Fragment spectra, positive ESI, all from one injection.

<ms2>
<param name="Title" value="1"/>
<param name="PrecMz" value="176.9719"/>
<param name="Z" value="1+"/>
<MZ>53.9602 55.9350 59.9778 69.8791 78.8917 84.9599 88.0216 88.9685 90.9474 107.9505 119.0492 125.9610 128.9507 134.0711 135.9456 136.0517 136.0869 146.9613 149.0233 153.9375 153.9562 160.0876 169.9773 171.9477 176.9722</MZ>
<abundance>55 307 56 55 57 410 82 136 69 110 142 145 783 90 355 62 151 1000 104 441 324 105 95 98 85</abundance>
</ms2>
Reads as inorganic or metal-containing ion. It comes off at 519 s.

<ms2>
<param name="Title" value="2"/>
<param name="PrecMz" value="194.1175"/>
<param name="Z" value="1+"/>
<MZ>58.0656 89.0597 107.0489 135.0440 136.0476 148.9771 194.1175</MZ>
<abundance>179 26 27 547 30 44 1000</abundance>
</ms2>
C11H16NO2+; most likely C11H15NO2 as [M+H]+. No structure assigned. It comes off at 520 s.
Peaks:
- m/z 58.0656 C3H8N+ (loss of C8H8O2)
- m/z 107.0489 C7H7O+ (loss of C4H9NO)
- m/z 135.0440 C8H7O2+ (loss of C3H9N)
- m/z 194.1175 precursor
Ranked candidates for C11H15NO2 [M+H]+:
- 0.36 Butyl 4-aminobenzoate, CCCCOC(=O)c1ccc(N)cc1
- 0.04 pentyl pyridine-4-carboxylate, CCCCCOC(=O)c1ccncc1
- 0.60 something else

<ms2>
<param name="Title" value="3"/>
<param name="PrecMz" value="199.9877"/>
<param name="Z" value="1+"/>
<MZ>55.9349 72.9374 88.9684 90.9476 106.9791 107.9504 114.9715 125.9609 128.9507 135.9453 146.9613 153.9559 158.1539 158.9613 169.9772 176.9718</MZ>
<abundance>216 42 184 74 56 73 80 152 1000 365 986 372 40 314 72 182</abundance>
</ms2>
Reads as inorganic or metal-containing ion. It comes off at 520 s.

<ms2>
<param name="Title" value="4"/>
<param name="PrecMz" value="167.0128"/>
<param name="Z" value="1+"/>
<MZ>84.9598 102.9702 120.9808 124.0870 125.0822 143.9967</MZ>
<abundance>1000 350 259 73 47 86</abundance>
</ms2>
Reads as inorganic or metal-containing ion. It comes off at 521 s.

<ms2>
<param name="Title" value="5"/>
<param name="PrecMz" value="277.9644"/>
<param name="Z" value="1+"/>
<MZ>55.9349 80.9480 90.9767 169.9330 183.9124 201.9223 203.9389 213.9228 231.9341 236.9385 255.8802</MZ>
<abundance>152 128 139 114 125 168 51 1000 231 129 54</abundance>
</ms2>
Reads as inorganic or metal-containing ion. It comes off at 522 s.

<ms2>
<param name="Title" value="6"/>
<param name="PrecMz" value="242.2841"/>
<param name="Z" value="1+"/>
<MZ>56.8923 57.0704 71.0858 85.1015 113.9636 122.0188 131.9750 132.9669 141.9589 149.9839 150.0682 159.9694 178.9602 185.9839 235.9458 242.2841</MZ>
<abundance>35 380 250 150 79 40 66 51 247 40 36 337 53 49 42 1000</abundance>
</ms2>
Composition C16H36N+; not identified further. A better scan would help confirm this. It comes off at 524 s.

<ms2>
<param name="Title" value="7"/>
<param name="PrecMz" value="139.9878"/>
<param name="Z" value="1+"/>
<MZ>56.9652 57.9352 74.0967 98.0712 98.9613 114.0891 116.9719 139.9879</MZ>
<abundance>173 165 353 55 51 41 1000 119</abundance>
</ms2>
Reads as inorganic or metal-containing ion. A better scan would help confirm this. It comes off at 525 s.

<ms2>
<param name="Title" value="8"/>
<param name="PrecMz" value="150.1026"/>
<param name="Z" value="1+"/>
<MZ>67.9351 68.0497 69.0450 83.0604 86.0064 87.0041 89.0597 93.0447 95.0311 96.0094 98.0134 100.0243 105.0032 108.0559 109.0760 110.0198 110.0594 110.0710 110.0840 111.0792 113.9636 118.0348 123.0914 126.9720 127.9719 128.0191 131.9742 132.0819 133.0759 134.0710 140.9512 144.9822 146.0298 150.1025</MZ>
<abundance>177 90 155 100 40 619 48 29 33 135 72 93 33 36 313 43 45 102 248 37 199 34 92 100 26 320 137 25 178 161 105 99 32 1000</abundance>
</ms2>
Composition C8H12N3+; not identified further. A better scan would help confirm this. It comes off at 526 s.

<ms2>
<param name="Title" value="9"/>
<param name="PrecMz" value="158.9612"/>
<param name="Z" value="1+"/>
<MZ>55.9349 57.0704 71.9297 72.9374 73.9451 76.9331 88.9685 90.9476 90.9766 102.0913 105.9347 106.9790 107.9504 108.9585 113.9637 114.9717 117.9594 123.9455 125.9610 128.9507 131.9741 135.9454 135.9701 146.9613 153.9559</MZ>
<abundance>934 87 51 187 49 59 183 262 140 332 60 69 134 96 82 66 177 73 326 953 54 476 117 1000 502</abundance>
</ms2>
Reads as inorganic or metal-containing ion. It comes off at 526 s.

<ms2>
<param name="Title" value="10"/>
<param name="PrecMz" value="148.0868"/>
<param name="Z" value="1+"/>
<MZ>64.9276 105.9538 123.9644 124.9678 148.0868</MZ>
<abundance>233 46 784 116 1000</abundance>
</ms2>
Tentative composition C8H10N3+. A better scan would help confirm this. Much of the strong signal is not assigned to this ion. It comes off at 526 s.

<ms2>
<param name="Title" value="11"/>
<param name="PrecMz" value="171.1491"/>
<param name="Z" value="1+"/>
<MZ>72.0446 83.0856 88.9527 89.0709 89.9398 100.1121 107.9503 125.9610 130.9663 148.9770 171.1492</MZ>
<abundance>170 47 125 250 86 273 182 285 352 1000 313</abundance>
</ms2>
Tentative composition C9H19N2O+. Much of the strong signal is not assigned to this ion. It comes off at 527 s.

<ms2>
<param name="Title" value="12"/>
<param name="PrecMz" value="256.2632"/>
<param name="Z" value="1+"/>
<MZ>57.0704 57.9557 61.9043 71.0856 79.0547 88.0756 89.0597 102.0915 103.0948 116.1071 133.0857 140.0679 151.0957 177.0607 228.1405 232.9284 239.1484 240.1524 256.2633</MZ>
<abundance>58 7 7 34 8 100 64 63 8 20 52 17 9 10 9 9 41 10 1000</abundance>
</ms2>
Likely Palmitamide, CCCCCCCCCCCCCCCC(N)=O or a close isomer (C16H33NO, [M+H]+). Likely class: Fatty Acyls. It comes off at 530 s.
Peaks:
- m/z 57.0704 C4H9+ (loss of C12H25NO)
- m/z 71.0856 C5H11+ (loss of C11H23NO)
- m/z 79.0547 C6H7+ (loss of C10H27NO)
- m/z 88.0756 C4H10NO+ (loss of C12H24)
- m/z 102.0915 C5H12NO+ (loss of C11H22)
- m/z 116.1071 C6H14NO+ (loss of C10H20)
- m/z 256.2633 precursor
Ranked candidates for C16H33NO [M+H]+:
- 0.84 Palmitamide, CCCCCCCCCCCCCCCC(N)=O
- 0.16 something else

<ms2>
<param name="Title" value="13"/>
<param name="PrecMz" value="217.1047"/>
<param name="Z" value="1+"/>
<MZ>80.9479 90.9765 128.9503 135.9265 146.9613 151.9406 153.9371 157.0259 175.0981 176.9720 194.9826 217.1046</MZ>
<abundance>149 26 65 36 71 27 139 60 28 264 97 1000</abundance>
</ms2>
Reads as inorganic or metal-containing ion. It comes off at 530 s.

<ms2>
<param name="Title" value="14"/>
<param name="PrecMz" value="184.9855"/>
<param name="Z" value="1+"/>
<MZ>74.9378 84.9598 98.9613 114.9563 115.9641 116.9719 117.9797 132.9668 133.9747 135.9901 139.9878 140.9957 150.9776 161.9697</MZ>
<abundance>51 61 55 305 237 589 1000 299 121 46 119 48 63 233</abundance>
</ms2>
Reads as inorganic or metal-containing ion. It comes off at 531 s.

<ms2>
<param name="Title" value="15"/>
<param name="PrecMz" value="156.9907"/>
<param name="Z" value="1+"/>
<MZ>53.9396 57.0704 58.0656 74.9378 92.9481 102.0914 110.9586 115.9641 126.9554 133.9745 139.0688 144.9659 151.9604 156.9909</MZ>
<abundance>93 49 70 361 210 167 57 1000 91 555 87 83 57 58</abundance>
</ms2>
Reads as inorganic or metal-containing ion. It comes off at 532 s.

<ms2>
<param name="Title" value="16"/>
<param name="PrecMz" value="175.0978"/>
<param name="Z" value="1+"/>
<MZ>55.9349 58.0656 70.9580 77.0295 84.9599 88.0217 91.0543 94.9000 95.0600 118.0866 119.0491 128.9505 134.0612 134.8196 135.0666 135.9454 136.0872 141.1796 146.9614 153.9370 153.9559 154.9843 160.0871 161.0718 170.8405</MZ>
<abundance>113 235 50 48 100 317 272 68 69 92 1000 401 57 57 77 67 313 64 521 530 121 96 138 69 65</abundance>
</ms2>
Composition C9H11N4+; not identified further. A better scan would help confirm this. Much of the strong signal is not assigned to this ion. It comes off at 534 s.

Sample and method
Acquired on: Q Exactive
Run type: blank
Method: Luna 1.6 um C18 PS
Data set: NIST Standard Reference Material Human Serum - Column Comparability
